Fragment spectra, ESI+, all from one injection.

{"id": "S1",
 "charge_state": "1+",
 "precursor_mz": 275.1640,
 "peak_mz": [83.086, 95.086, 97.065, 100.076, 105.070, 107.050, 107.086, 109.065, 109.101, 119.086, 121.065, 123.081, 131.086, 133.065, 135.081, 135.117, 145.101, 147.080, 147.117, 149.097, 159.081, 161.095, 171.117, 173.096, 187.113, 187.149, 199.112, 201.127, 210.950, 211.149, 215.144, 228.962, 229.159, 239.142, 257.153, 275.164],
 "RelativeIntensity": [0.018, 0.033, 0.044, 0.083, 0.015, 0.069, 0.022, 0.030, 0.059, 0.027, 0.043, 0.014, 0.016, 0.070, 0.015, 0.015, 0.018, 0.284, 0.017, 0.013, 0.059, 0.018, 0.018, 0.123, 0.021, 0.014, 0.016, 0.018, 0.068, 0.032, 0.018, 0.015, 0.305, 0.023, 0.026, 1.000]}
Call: Tentatively Podocarpic acid, CC1(C(=O)O)CCCC2(C)c3cc(O)ccc3CCC12 (C17H22O3, [M+H]+). Likely class: Prenol lipids. Retention time: 487 s.
Structure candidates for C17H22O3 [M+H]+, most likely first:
Podocarpic acid, CC1(C(=O)O)CCCC2(C)c3cc(O)ccc3CCC12: 60%
13-Hydroxy-8,11,13-podocarpatrien-18-oic acid, CC1(C(=O)O)CCCC2(C)c3ccc(O)cc3CCC12: 9%
CC12CCC(=O)C=C1CCC1C2=CCCC1(C)C(=O)O: 7%
something else: 24%
Peaks:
83.086 = C6H11+
95.086 = C7H11+
97.065 = C6H9O+
105.070 = C8H9+
107.050 = C7H7O+
107.086 = C8H11+
109.065 = C7H9O+
109.101 = C8H13+
119.086 = C9H11+
121.065 = C8H9O+
123.081 = C8H11O+
131.086 = C10H11+
133.065 = C9H9O+
135.081 = C9H11O+
135.117 = C10H15+
145.101 = C11H13+
147.080 = C10H11O+
147.117 = C11H15+
149.097 = C10H13O+
159.081 = C11H11O+
171.117 = C13H15+
173.096 = C12H13O+
187.113 = C13H15O+
187.149 = C14H19+
199.112 = C14H15O+
211.149 = C16H19+
215.144 = C15H19O+
229.159 = C16H21O+
275.164 = precursor

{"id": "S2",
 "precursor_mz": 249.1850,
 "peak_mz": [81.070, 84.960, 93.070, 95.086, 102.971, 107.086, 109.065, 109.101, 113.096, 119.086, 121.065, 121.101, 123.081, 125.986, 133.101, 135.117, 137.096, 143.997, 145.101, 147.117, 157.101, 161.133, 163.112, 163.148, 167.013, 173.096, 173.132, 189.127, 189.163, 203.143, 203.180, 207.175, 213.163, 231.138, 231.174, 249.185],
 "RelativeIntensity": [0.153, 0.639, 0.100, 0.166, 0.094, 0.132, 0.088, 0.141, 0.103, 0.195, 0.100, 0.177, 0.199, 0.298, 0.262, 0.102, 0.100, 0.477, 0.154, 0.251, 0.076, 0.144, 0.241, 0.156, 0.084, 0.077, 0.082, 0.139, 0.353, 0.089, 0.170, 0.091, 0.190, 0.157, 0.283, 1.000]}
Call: Ion formula C16H25O2+; adduct and structure open. Retention time: 488 s.
Peaks:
81.070 = C6H9+
93.070 = C7H9+
95.086 = C7H11+
107.086 = C8H11+
109.065 = C7H9O+
109.101 = C8H13+
113.096 = C7H13O+
119.086 = C9H11+
121.065 = C8H9O+
121.101 = C9H13+
123.081 = C8H11O+
133.101 = C10H13+
135.117 = C10H15+
137.096 = C9H13O+
145.101 = C11H13+
147.117 = C11H15+
161.133 = C12H17+
163.112 = C11H15O+
163.148 = C12H19+
173.132 = C13H17+
189.127 = C13H17O+
189.163 = C14H21+
203.143 = C14H19O+
203.180 = C15H23+
207.175 = C14H23O+
231.174 = C16H23O+
249.185 = precursor

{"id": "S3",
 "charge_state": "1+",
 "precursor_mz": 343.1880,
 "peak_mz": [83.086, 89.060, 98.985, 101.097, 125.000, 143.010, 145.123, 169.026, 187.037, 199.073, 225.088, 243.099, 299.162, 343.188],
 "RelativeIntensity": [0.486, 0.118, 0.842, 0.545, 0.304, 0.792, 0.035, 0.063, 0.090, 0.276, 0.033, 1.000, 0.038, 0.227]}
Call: Tentatively bis(2-butoxyethyl) 2-hydroxyethyl phosphate, CCCCOCCOP(=O)(OCCO)OCCOCCCC (C14H31O7P, [M+H]+). Retention time: 489 s.
Structure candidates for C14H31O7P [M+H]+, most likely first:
bis(2-butoxyethyl) 2-hydroxyethyl phosphate, CCCCOCCOP(=O)(OCCO)OCCOCCCC: 63%
CCCCOCCOCCOP(=O)(O)OCCOCCCC (in silico): 5%
something else: 32%
Peaks:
83.086 = C6H11+
89.060 = C4H9O2+
98.985 = H4O4P+
101.097 = C6H13O+
125.000 = C2H6O4P+
143.010 = C2H8O5P+
169.026 = C4H10O5P+
187.037 = C4H12O6P+
199.073 = C6H16O5P+
243.099 = C8H20O6P+
343.188 = precursor

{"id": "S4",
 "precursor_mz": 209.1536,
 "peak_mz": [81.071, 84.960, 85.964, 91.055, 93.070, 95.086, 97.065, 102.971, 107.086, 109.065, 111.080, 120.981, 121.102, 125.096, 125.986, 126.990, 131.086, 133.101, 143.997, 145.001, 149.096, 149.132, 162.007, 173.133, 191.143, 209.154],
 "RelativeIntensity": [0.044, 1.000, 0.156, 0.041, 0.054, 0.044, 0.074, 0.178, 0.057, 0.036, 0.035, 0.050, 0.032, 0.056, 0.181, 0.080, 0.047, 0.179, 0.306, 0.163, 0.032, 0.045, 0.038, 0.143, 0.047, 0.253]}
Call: Ion formula C13H21O2+; adduct and structure open. This ion alone may not settle the call. Some main peaks are unassigned, so the spectrum may be mixed. Retention time: 491 s.

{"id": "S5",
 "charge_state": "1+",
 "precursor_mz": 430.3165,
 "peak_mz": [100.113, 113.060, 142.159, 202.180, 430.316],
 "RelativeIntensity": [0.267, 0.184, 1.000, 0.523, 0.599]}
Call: Candidate ion formulas, none certain: C23H44NO6+, score 0.81. Assuming C23H44NO6+: fragment formulas: 202.180 C11H24NO2+, 142.159 C9H20N+, 113.060 C6H9O2+, 100.113 C6H14N+. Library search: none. Retention time: 491 s.

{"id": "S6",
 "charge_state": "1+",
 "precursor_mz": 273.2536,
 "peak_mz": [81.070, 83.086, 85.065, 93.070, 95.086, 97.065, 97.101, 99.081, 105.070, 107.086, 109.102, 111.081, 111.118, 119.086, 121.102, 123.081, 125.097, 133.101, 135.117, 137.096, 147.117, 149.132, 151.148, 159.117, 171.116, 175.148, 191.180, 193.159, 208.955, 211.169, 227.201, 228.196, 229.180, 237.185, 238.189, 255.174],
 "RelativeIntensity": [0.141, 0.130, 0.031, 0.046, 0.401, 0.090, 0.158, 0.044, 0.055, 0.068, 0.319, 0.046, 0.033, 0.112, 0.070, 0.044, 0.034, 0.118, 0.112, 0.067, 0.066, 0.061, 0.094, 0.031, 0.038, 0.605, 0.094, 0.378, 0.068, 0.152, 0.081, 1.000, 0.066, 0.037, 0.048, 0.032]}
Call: Mass differences fit C2H7N to 228.196. By mass alone: 151.148 C11H19+, 97.101 C7H13+, 83.086 C6H11+. Candidate ion formulas, none certain: C15H33N2O2+, score 0.25. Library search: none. Retention time: 493 s.

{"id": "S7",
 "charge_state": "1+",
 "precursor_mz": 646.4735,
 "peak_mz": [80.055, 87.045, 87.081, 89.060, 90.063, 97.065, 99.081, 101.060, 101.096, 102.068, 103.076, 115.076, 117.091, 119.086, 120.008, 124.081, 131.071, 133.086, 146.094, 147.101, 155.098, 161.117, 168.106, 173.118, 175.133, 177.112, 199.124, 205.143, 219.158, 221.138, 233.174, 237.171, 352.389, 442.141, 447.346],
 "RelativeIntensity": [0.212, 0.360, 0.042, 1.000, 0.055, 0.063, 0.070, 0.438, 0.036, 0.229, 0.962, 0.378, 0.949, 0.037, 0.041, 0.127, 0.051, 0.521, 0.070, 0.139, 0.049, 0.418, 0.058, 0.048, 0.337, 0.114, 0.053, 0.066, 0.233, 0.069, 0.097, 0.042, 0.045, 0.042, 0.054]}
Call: Likely formula C31H64O12 ([M+NH4]+, ion C31H68NO12+). Retention time: 495 s.
Peaks:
87.045 = C4H7O2+
87.081 = C5H11O+
89.060 = C4H9O2+
97.065 = C6H9O+
99.081 = C6H11O+
101.060 = C5H9O2+
103.076 = C5H11O2+
115.076 = C6H11O2+
117.091 = C6H13O2+
131.071 = C6H11O3+
133.086 = C6H13O3+
147.101 = C7H15O3+
161.117 = C8H17O3+
173.118 = C9H17O3+
175.133 = C9H19O3+
177.112 = C8H17O4+
221.138 = C10H21O5+
237.171 = C11H25O5+

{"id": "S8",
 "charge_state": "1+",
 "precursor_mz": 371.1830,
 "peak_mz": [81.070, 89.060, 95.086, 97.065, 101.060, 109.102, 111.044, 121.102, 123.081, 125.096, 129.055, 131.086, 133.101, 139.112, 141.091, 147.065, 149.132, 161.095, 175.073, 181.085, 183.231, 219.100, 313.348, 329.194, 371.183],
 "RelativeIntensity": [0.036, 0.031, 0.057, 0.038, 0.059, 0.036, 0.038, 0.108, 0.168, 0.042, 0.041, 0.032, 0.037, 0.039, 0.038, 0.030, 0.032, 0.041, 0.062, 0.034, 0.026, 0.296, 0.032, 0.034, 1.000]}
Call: Ion formula probably C20H28NaO5+. Retention time: 498 s.
Peaks:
81.070 = C6H9+
95.086 = C7H11+
97.065 = C6H9O+
101.060 = C5H9O2+
109.102 = C8H13+
111.044 = C6H7O2+
121.102 = C9H13+
123.081 = C8H11O+
125.096 = C8H13O+
129.055 = C6H9O3+
131.086 = C10H11+
133.101 = C10H13+
139.112 = C9H15O+
141.091 = C8H13O2+
147.065 = C6H11O4+
149.132 = C11H17+
175.073 = C9H12NaO2+
181.085 = C8H14NaO3+
219.100 = C11H16NaO3+
371.183 = precursor

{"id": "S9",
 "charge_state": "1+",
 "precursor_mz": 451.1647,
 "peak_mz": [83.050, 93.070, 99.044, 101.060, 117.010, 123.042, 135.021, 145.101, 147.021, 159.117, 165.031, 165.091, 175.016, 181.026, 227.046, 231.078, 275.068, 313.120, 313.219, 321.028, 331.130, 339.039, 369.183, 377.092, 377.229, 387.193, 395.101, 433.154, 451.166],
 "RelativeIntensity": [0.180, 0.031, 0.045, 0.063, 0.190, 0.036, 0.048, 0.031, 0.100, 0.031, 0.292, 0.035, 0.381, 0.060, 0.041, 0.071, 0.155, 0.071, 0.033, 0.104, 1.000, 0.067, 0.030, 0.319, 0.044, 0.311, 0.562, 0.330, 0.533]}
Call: By mass alone: 101.060 C5H9O2+, 83.050 C5H7O+. Formula: undetermined. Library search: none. Retention time: 498 s.

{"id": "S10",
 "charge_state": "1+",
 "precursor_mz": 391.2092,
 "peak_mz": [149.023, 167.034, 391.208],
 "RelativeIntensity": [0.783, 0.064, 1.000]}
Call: By mass alone: 149.023 C8H5O3+. Candidate ion formulas, none certain: C20H32NaO6+, score 0.38. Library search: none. Retention time: 501 s.

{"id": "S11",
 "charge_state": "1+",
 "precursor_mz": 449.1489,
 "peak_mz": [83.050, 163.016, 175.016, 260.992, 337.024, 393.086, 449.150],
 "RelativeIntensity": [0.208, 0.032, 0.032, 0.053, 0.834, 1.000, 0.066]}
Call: Tentatively CC(C)(C)c1ccc(OP2(=O)OCC3(COP(=O)(O)OC3)CO2)c(C(C)(C)C)c1 (C19H30O8P2, [M+H]+). Retention time: 502 s.
Structure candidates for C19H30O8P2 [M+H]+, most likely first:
CC(C)(C)c1ccc(OP2(=O)OCC3(COP(=O)(O)OC3)CO2)c(C(C)(C)C)c1: 51%
something else: 49%
Peaks:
83.050 = C5H7O+
260.992 = C5H11O8P2+
337.024 = C11H15O8P2+
393.086 = C15H23O8P2+
449.150 = precursor

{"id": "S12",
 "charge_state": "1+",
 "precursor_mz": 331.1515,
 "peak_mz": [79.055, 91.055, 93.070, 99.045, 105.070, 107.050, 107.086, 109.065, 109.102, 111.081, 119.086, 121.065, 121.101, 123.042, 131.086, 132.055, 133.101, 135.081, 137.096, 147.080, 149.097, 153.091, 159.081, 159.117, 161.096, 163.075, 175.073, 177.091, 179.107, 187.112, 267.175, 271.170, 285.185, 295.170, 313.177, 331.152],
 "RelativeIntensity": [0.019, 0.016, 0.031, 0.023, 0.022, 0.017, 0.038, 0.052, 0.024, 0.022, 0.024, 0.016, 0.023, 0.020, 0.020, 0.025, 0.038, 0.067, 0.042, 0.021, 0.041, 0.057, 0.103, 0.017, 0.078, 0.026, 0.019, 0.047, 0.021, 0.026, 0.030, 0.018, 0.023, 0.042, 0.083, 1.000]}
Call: By mass alone: 161.096 C11H13O+, 159.117 C12H15+, 149.097 C10H13O+, 147.080 C10H11O+, 137.096 C9H13O+, 135.081 C9H11O+, 133.101 C10H13+, 131.086 C10H11+, 121.101 C9H13+, 121.065 C8H9O+, 119.086 C9H11+, 111.081 C7H11O+, 109.102 C8H13+, 109.065 C7H9O+, 107.086 C8H11+, 107.050 C7H7O+, 105.070 C8H9+, 99.045 C5H7O2+, 93.070 C7H9+. Formula: undetermined. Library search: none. Retention time: 503 s.

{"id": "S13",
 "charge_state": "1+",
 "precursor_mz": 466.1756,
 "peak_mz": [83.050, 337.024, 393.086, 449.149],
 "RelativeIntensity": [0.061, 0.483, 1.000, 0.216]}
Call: Ion formula probably C19H34NO8P2+. This ion alone may not settle the call. Retention time: 504 s.
Peaks:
83.050 = C5H7O+
337.024 = C11H15O8P2+
393.086 = C15H23O8P2+
449.149 = C19H31O8P2+

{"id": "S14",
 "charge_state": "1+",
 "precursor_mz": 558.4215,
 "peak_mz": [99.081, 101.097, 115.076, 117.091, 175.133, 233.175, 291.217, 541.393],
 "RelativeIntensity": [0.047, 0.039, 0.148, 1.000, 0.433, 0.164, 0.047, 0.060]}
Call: Tentatively PPG (9), CC(O)COC(C)COC(C)COC(C)COC(C)COC(C)COC(C)COC(C)COC(C)CO (C27H56O10, [M+NH4]+). Likely class: Organooxygen compounds. Retention time: 506 s.
Structure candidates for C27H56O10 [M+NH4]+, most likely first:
PPG (9), CC(O)COC(C)COC(C)COC(C)COC(C)COC(C)COC(C)COC(C)COC(C)CO: 67%
something else: 33%
Peaks:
99.081 = C6H11O+
115.076 = C6H11O2+
117.091 = C6H13O2+
175.133 = C9H19O3+
233.175 = C12H25O4+
291.217 = C15H31O5+

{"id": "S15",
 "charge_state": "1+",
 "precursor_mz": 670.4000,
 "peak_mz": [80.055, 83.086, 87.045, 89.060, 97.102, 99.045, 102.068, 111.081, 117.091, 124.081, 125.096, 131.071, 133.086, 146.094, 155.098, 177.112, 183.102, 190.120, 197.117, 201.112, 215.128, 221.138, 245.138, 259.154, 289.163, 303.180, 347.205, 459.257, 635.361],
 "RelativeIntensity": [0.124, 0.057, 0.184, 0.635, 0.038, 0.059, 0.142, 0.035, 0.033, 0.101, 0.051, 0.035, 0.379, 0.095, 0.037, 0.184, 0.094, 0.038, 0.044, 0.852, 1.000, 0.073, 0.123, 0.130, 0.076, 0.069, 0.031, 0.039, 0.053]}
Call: Likely formula C31H56O14 ([M+NH4]+, ion C31H60NO14+). Likely class: Carboxylic acids and derivatives. Retention time: 507 s.
Structure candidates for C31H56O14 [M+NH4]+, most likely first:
O=C(O)CCCCCCCC(=O)OCCOCCOCCOCCOCCOCCOCCOC(=O)CCCCCCC(=O)O (in silico): 19%
something else: 81%
Peaks:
83.086 = C6H11+
87.045 = C4H7O2+
89.060 = C4H9O2+
99.045 = C5H7O2+
125.096 = C8H13O+
133.086 = C6H13O3+
177.112 = C8H17O4+
183.102 = C10H15O3+
197.117 = C11H17O3+
201.112 = C10H17O4+
215.128 = C11H19O4+
245.138 = C12H21O5+
259.154 = C13H23O5+
303.180 = C15H27O6+

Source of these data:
Source: Pseudo-nitzschia delicatissima
Acquired on: Q Exactive
Material: cell extract
Method: Q Exactive, positive mode, top5 DDA
Extract: 20% methanol
Project: Pseudonitzschia Cell Extracts 191228
